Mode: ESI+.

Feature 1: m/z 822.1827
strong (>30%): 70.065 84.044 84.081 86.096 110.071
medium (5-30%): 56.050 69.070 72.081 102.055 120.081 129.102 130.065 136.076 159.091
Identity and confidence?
By mass alone: 159.091 C10H11N2+, 136.076 C8H10NO+, 130.065 C9H8N+, 129.102 C6H13N2O+, 120.081 C8H10N+, 110.071 C5H8N3+, 102.055 C4H8NO2+, 86.096 C5H12N+, 84.081 C5H10N+, 84.044 C4H6NO+, 72.081 C4H10N+, 70.065 C4H8N+, 69.070 C5H9+, 56.050 C3H6N+. Possible markers: 159.091 (tryptophan immonium), 136.076 (tyrosine immonium), 110.071 (histidine immonium). RT 5.0 min.

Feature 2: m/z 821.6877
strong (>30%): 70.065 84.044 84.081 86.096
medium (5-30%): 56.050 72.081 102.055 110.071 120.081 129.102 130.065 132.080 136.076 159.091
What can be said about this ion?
By mass alone: 159.091 C10H11N2+, 136.076 C8H10NO+, 132.080 C9H10N+, 130.065 C9H8N+, 129.102 C6H13N2O+, 120.081 C8H10N+, 110.071 C5H8N3+, 102.055 C4H8NO2+, 86.096 C5H12N+, 84.081 C5H10N+, 84.044 C4H6NO+, 72.081 C4H10N+, 70.065 C4H8N+, 56.050 C3H6N+. Possible markers: 136.076 (tyrosine immonium), 120.081 (phenylalanine immonium), 110.071 (histidine immonium). RT 5.1 min.

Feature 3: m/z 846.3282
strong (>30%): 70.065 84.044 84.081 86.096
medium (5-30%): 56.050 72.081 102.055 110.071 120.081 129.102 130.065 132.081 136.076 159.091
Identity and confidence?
By mass alone: 159.091 C10H11N2+, 136.076 C8H10NO+, 132.081 C9H10N+, 130.065 C9H8N+, 129.102 C6H13N2O+, 120.081 C8H10N+, 110.071 C5H8N3+, 102.055 C4H8NO2+, 86.096 C5H12N+, 84.081 C5H10N+, 84.044 C4H6NO+, 72.081 C4H10N+, 70.065 C4H8N+, 56.050 C3H6N+. Possible markers: 159.091 (tryptophan immonium), 136.076 (tyrosine immonium), 110.071 (histidine immonium). RT 5.0 min.

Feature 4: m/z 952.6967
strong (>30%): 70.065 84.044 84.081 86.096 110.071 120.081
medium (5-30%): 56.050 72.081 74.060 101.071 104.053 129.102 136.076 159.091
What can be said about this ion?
By mass alone: 159.091 C10H11N2+, 136.076 C8H10NO+, 129.102 C6H13N2O+, 120.081 C8H10N+, 110.071 C5H8N3+, 101.071 C4H9N2O+, 86.096 C5H12N+, 84.081 C5H10N+, 84.044 C4H6NO+, 74.060 C3H8NO+, 72.081 C4H10N+, 70.065 C4H8N+, 56.050 C3H6N+. Possible markers: 136.076 (tyrosine immonium), 120.081 (phenylalanine immonium), 110.071 (histidine immonium). RT 5.0 min.

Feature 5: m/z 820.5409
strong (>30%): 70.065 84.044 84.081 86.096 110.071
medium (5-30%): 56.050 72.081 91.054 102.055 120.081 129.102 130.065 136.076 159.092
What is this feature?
By mass alone: 159.092 C10H11N2+, 136.076 C8H10NO+, 130.065 C9H8N+, 129.102 C6H13N2O+, 120.081 C8H10N+, 110.071 C5H8N3+, 102.055 C4H8NO2+, 91.054 C7H7+, 86.096 C5H12N+, 84.081 C5H10N+, 84.044 C4H6NO+, 72.081 C4H10N+, 70.065 C4H8N+, 56.050 C3H6N+. Possible markers: 136.076 (tyrosine immonium), 120.081 (phenylalanine immonium), 110.071 (histidine immonium). RT 5.0 min.

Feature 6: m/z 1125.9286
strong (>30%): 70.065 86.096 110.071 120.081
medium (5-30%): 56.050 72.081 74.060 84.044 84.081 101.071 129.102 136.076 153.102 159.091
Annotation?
By mass alone: 159.091 C10H11N2+, 153.102 C8H13N2O+, 136.076 C8H10NO+, 129.102 C6H13N2O+, 120.081 C8H10N+, 110.071 C5H8N3+, 101.071 C4H9N2O+, 86.096 C5H12N+, 84.081 C5H10N+, 84.044 C4H6NO+, 74.060 C3H8NO+, 72.081 C4H10N+, 70.065 C4H8N+, 56.050 C3H6N+. Possible markers: 120.081 (phenylalanine immonium), 110.071 (histidine immonium), 86.096 (leucine or isoleucine immonium). RT 5.0 min.

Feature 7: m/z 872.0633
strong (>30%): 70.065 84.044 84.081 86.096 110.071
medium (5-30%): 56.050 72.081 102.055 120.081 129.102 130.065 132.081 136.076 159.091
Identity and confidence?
By mass alone: 159.091 C10H11N2+, 136.076 C8H10NO+, 132.081 C9H10N+, 130.065 C9H8N+, 129.102 C6H13N2O+, 120.081 C8H10N+, 110.071 C5H8N3+, 102.055 C4H8NO2+, 86.096 C5H12N+, 84.081 C5H10N+, 84.044 C4H6NO+, 72.081 C4H10N+, 70.065 C4H8N+, 56.050 C3H6N+. Possible markers: 136.076 (tyrosine immonium), 120.081 (phenylalanine immonium), 110.071 (histidine immonium). RT 5.1 min.

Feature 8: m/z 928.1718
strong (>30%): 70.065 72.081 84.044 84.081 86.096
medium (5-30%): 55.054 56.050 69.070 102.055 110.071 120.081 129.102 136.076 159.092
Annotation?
By mass alone: 159.092 C10H11N2+, 136.076 C8H10NO+, 129.102 C6H13N2O+, 120.081 C8H10N+, 110.071 C5H8N3+, 102.055 C4H8NO2+, 86.096 C5H12N+, 84.081 C5H10N+, 84.044 C4H6NO+, 72.081 C4H10N+, 70.065 C4H8N+, 69.070 C5H9+, 56.050 C3H6N+, 55.054 C4H7+. Possible markers: 136.076 (tyrosine immonium), 120.081 (phenylalanine immonium), 110.071 (histidine immonium). RT 5.1 min.

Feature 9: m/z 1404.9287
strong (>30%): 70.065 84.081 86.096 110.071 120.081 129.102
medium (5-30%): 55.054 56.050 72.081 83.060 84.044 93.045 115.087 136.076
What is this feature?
By mass alone: 136.076 C8H10NO+, 129.102 C6H13N2O+, 120.081 C8H10N+, 115.087 C5H11N2O+, 110.071 C5H8N3+, 93.045 C5H5N2+, 86.096 C5H12N+, 84.081 C5H10N+, 84.044 C4H6NO+, 83.060 C4H7N2+, 72.081 C4H10N+, 70.065 C4H8N+, 56.050 C3H6N+, 55.054 C4H7+. Possible markers: 120.081 (phenylalanine immonium), 110.071 (histidine immonium), 86.096 (leucine or isoleucine immonium). RT 5.0 min.

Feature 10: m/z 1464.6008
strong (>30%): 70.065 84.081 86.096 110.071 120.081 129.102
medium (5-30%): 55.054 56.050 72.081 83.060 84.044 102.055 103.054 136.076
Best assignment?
By mass alone: 136.076 C8H10NO+, 129.102 C6H13N2O+, 120.081 C8H10N+, 110.071 C5H8N3+, 103.054 C8H7+, 102.055 C4H8NO2+, 86.096 C5H12N+, 84.081 C5H10N+, 84.044 C4H6NO+, 83.060 C4H7N2+, 72.081 C4H10N+, 70.065 C4H8N+, 56.050 C3H6N+, 55.054 C4H7+. Possible markers: 136.076 (tyrosine immonium), 120.081 (phenylalanine immonium), 110.071 (histidine immonium). RT 5.0 min.

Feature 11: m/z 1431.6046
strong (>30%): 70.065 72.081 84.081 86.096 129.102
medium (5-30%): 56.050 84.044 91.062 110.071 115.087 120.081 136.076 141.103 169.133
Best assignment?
By mass alone: 169.133 C9H17N2O+, 141.103 C7H13N2O+, 136.076 C8H10NO+, 129.102 C6H13N2O+, 120.081 C8H10N+, 115.087 C5H11N2O+, 110.071 C5H8N3+, 86.096 C5H12N+, 84.081 C5H10N+, 84.044 C4H6NO+, 72.081 C4H10N+, 70.065 C4H8N+, 56.050 C3H6N+. Possible markers: 136.076 (tyrosine immonium), 120.081 (phenylalanine immonium), 110.071 (histidine immonium). RT 5.1 min.

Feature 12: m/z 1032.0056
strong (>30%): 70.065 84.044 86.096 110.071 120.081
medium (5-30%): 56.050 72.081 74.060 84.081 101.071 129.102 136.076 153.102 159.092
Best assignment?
By mass alone: 159.092 C10H11N2+, 153.102 C8H13N2O+, 136.076 C8H10NO+, 129.102 C6H13N2O+, 120.081 C8H10N+, 110.071 C5H8N3+, 101.071 C4H9N2O+, 86.096 C5H12N+, 84.081 C5H10N+, 84.044 C4H6NO+, 74.060 C3H8NO+, 72.081 C4H10N+, 70.065 C4H8N+, 56.050 C3H6N+. Possible markers: 120.081 (phenylalanine immonium), 110.071 (histidine immonium), 86.096 (leucine or isoleucine immonium). RT 5.0 min.

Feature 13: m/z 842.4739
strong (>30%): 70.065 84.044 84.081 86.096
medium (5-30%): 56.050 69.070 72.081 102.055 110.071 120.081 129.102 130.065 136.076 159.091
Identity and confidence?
By mass alone: 159.091 C10H11N2+, 136.076 C8H10NO+, 130.065 C9H8N+, 129.102 C6H13N2O+, 120.081 C8H10N+, 110.071 C5H8N3+, 102.055 C4H8NO2+, 86.096 C5H12N+, 84.081 C5H10N+, 84.044 C4H6NO+, 72.081 C4H10N+, 70.065 C4H8N+, 69.070 C5H9+, 56.050 C3H6N+. Possible markers: 136.076 (tyrosine immonium), 120.081 (phenylalanine immonium), 110.071 (histidine immonium). RT 5.1 min.

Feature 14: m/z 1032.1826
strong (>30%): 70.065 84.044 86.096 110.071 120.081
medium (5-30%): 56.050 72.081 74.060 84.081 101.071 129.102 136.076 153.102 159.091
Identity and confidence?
By mass alone: 159.091 C10H11N2+, 153.102 C8H13N2O+, 136.076 C8H10NO+, 129.102 C6H13N2O+, 120.081 C8H10N+, 110.071 C5H8N3+, 101.071 C4H9N2O+, 86.096 C5H12N+, 84.081 C5H10N+, 84.044 C4H6NO+, 74.060 C3H8NO+, 72.081 C4H10N+, 70.065 C4H8N+, 56.050 C3H6N+. Possible markers: 159.091 (tryptophan immonium), 120.081 (phenylalanine immonium), 110.071 (histidine immonium). RT 5.0 min.

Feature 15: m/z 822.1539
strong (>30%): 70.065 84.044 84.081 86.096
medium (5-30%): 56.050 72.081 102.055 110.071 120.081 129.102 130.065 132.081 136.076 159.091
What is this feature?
By mass alone: 159.091 C10H11N2+, 136.076 C8H10NO+, 132.081 C9H10N+, 130.065 C9H8N+, 129.102 C6H13N2O+, 120.081 C8H10N+, 110.071 C5H8N3+, 102.055 C4H8NO2+, 86.096 C5H12N+, 84.081 C5H10N+, 84.044 C4H6NO+, 72.081 C4H10N+, 70.065 C4H8N+, 56.050 C3H6N+. Possible markers: 136.076 (tyrosine immonium), 120.081 (phenylalanine immonium), 110.071 (histidine immonium). RT 5.1 min.

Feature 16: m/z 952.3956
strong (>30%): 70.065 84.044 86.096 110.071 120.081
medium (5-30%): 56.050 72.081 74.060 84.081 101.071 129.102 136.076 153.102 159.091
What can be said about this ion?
By mass alone: 159.091 C10H11N2+, 153.102 C8H13N2O+, 136.076 C8H10NO+, 129.102 C6H13N2O+, 120.081 C8H10N+, 110.071 C5H8N3+, 101.071 C4H9N2O+, 86.096 C5H12N+, 84.081 C5H10N+, 84.044 C4H6NO+, 74.060 C3H8NO+, 72.081 C4H10N+, 70.065 C4H8N+, 56.050 C3H6N+. Possible markers: 136.076 (tyrosine immonium), 120.081 (phenylalanine immonium), 110.071 (histidine immonium). RT 5.0 min.

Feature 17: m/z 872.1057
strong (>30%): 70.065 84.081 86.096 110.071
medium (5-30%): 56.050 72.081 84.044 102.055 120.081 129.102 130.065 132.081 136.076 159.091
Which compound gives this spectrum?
By mass alone: 159.091 C10H11N2+, 136.076 C8H10NO+, 132.081 C9H10N+, 130.065 C9H8N+, 129.102 C6H13N2O+, 120.081 C8H10N+, 110.071 C5H8N3+, 102.055 C4H8NO2+, 86.096 C5H12N+, 84.081 C5H10N+, 84.044 C4H6NO+, 72.081 C4H10N+, 70.065 C4H8N+, 56.050 C3H6N+. Possible markers: 136.076 (tyrosine immonium), 110.071 (histidine immonium), 86.096 (leucine or isoleucine immonium). RT 5.0 min.

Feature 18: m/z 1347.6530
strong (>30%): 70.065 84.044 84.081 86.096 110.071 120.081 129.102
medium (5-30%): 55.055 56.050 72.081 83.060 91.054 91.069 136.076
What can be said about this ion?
By mass alone: 136.076 C8H10NO+, 129.102 C6H13N2O+, 120.081 C8H10N+, 110.071 C5H8N3+, 91.054 C7H7+, 86.096 C5H12N+, 84.081 C5H10N+, 84.044 C4H6NO+, 83.060 C4H7N2+, 72.081 C4H10N+, 70.065 C4H8N+, 56.050 C3H6N+, 55.055 C4H7+. Possible markers: 136.076 (tyrosine immonium), 120.081 (phenylalanine immonium), 110.071 (histidine immonium). RT 5.1 min.

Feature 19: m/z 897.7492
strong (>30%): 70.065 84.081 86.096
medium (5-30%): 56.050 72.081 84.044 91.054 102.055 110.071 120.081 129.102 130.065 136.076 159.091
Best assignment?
By mass alone: 159.091 C10H11N2+, 136.076 C8H10NO+, 130.065 C9H8N+, 129.102 C6H13N2O+, 120.081 C8H10N+, 110.071 C5H8N3+, 102.055 C4H8NO2+, 91.054 C7H7+, 86.096 C5H12N+, 84.081 C5H10N+, 84.044 C4H6NO+, 72.081 C4H10N+, 70.065 C4H8N+, 56.050 C3H6N+. Possible markers: 136.076 (tyrosine immonium), 120.081 (phenylalanine immonium), 110.071 (histidine immonium). RT 5.1 min.

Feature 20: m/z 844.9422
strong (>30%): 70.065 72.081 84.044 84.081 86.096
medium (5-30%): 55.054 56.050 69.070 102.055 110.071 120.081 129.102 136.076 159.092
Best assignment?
By mass alone: 159.092 C10H11N2+, 136.076 C8H10NO+, 129.102 C6H13N2O+, 120.081 C8H10N+, 110.071 C5H8N3+, 102.055 C4H8NO2+, 86.096 C5H12N+, 84.081 C5H10N+, 84.044 C4H6NO+, 72.081 C4H10N+, 70.065 C4H8N+, 69.070 C5H9+, 56.050 C3H6N+, 55.054 C4H7+. Possible markers: 136.076 (tyrosine immonium), 120.081 (phenylalanine immonium), 110.071 (histidine immonium). RT 5.1 min.

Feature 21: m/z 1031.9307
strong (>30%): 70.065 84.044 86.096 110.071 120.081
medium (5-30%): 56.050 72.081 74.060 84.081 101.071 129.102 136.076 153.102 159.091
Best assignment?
By mass alone: 159.091 C10H11N2+, 153.102 C8H13N2O+, 136.076 C8H10NO+, 129.102 C6H13N2O+, 120.081 C8H10N+, 110.071 C5H8N3+, 101.071 C4H9N2O+, 86.096 C5H12N+, 84.081 C5H10N+, 84.044 C4H6NO+, 74.060 C3H8NO+, 72.081 C4H10N+, 70.065 C4H8N+, 56.050 C3H6N+. Possible markers: 120.081 (phenylalanine immonium), 110.071 (histidine immonium), 86.096 (leucine or isoleucine immonium). RT 5.0 min.

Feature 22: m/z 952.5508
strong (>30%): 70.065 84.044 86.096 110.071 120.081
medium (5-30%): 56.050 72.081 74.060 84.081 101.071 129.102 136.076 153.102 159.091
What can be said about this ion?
By mass alone: 159.091 C10H11N2+, 153.102 C8H13N2O+, 136.076 C8H10NO+, 129.102 C6H13N2O+, 120.081 C8H10N+, 110.071 C5H8N3+, 101.071 C4H9N2O+, 86.096 C5H12N+, 84.081 C5H10N+, 84.044 C4H6NO+, 74.060 C3H8NO+, 72.081 C4H10N+, 70.065 C4H8N+, 56.050 C3H6N+. Possible markers: 136.076 (tyrosine immonium), 120.081 (phenylalanine immonium), 110.071 (histidine immonium). RT 5.0 min.

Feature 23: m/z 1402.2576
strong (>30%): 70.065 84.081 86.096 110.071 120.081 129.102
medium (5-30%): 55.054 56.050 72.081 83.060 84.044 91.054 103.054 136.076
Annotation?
By mass alone: 136.076 C8H10NO+, 129.102 C6H13N2O+, 120.081 C8H10N+, 110.071 C5H8N3+, 103.054 C8H7+, 91.054 C7H7+, 86.096 C5H12N+, 84.081 C5H10N+, 84.044 C4H6NO+, 83.060 C4H7N2+, 72.081 C4H10N+, 70.065 C4H8N+, 56.050 C3H6N+, 55.054 C4H7+. Possible markers: 136.076 (tyrosine immonium), 120.081 (phenylalanine immonium), 110.071 (histidine immonium). RT 5.0 min.

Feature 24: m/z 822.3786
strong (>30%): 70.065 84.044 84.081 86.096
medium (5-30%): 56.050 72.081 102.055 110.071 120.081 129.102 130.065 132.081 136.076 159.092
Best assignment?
By mass alone: 159.092 C10H11N2+, 136.076 C8H10NO+, 132.081 C9H10N+, 130.065 C9H8N+, 129.102 C6H13N2O+, 120.081 C8H10N+, 110.071 C5H8N3+, 102.055 C4H8NO2+, 86.096 C5H12N+, 84.081 C5H10N+, 84.044 C4H6NO+, 72.081 C4H10N+, 70.065 C4H8N+, 56.050 C3H6N+. Possible markers: 136.076 (tyrosine immonium), 120.081 (phenylalanine immonium), 110.071 (histidine immonium). RT 5.1 min.

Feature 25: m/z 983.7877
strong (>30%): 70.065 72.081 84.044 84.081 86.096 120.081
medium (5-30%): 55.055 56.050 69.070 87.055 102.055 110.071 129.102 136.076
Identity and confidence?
By mass alone: 136.076 C8H10NO+, 129.102 C6H13N2O+, 120.081 C8H10N+, 110.071 C5H8N3+, 102.055 C4H8NO2+, 87.055 C3H7N2O+, 86.096 C5H12N+, 84.081 C5H10N+, 84.044 C4H6NO+, 72.081 C4H10N+, 70.065 C4H8N+, 69.070 C5H9+, 56.050 C3H6N+, 55.055 C4H7+. Possible markers: 136.076 (tyrosine immonium), 120.081 (phenylalanine immonium), 110.071 (histidine immonium). RT 5.1 min.

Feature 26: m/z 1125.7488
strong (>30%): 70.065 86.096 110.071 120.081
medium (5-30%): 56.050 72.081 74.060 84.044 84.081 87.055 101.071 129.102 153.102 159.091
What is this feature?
By mass alone: 159.091 C10H11N2+, 153.102 C8H13N2O+, 129.102 C6H13N2O+, 120.081 C8H10N+, 110.071 C5H8N3+, 101.071 C4H9N2O+, 87.055 C3H7N2O+, 86.096 C5H12N+, 84.081 C5H10N+, 84.044 C4H6NO+, 74.060 C3H8NO+, 72.081 C4H10N+, 70.065 C4H8N+, 56.050 C3H6N+. Possible markers: 120.081 (phenylalanine immonium), 110.071 (histidine immonium), 86.096 (leucine or isoleucine immonium). RT 5.0 min.

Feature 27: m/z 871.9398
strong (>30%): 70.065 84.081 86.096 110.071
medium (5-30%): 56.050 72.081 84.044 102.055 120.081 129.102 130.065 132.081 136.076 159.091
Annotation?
By mass alone: 159.091 C10H11N2+, 136.076 C8H10NO+, 132.081 C9H10N+, 130.065 C9H8N+, 129.102 C6H13N2O+, 120.081 C8H10N+, 110.071 C5H8N3+, 102.055 C4H8NO2+, 86.096 C5H12N+, 84.081 C5H10N+, 84.044 C4H6NO+, 72.081 C4H10N+, 70.065 C4H8N+, 56.050 C3H6N+. Possible markers: 136.076 (tyrosine immonium), 120.081 (phenylalanine immonium), 110.071 (histidine immonium). RT 5.0 min.

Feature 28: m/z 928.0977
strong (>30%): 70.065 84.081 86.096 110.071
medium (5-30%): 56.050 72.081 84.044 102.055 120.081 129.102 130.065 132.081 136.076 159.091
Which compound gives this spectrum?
By mass alone: 159.091 C10H11N2+, 136.076 C8H10NO+, 132.081 C9H10N+, 130.065 C9H8N+, 129.102 C6H13N2O+, 120.081 C8H10N+, 110.071 C5H8N3+, 102.055 C4H8NO2+, 86.096 C5H12N+, 84.081 C5H10N+, 84.044 C4H6NO+, 72.081 C4H10N+, 70.065 C4H8N+, 56.050 C3H6N+. Possible markers: 159.091 (tryptophan immonium), 136.076 (tyrosine immonium), 110.071 (histidine immonium). RT 5.1 min.

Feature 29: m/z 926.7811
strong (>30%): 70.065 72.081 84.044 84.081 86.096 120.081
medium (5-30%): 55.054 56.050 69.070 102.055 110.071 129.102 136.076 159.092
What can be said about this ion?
By mass alone: 159.092 C10H11N2+, 136.076 C8H10NO+, 129.102 C6H13N2O+, 120.081 C8H10N+, 110.071 C5H8N3+, 102.055 C4H8NO2+, 86.096 C5H12N+, 84.081 C5H10N+, 84.044 C4H6NO+, 72.081 C4H10N+, 70.065 C4H8N+, 69.070 C5H9+, 56.050 C3H6N+, 55.054 C4H7+. Possible markers: 136.076 (tyrosine immonium), 120.081 (phenylalanine immonium), 110.071 (histidine immonium). RT 5.1 min.

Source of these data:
Species: Mus musculus
MS platform: Q Exactive
Preparation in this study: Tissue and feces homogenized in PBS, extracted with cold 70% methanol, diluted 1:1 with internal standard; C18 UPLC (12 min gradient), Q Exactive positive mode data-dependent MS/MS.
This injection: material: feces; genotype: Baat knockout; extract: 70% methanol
Title: BAAT knockout mouse metabolome
Repository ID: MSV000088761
